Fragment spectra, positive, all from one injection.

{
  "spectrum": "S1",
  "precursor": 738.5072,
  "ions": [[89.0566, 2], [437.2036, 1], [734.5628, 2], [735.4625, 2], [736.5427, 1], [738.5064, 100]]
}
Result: Best ion formula, uncertain: C39H74NNaO8P+. This ion alone may not settle the call. It comes off at 6.5 min.

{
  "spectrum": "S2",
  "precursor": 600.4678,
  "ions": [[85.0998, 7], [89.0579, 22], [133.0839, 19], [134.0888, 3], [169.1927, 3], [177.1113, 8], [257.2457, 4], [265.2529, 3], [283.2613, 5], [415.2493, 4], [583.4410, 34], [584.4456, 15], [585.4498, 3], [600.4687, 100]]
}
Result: The ion is C30H66NO10+. A better scan would help confirm this. It comes off at 6.6 min.

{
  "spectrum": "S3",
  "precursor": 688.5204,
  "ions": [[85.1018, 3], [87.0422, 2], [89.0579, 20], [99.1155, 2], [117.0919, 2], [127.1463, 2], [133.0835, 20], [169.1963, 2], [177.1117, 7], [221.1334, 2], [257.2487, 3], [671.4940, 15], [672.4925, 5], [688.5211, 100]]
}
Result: The ion is C34H74NO12+. A better scan would help confirm this. It comes off at 6.6 min.

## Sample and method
Species: Homo sapiens
Acquired on: maXis impact HD
Study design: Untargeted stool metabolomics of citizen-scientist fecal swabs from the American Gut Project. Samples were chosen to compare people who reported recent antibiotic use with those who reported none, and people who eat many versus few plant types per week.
Extract: 90% ethanol-water
Method: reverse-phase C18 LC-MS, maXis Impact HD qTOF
Material: stool (fecal swab)
Dataset: American Gut Phase 1 - Metabolomics
Repository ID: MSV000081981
